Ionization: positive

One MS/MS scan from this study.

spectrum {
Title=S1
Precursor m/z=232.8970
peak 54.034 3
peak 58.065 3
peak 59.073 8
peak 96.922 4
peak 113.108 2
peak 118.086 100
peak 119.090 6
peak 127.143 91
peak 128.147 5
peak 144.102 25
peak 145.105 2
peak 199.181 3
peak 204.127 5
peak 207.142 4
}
Unknown.
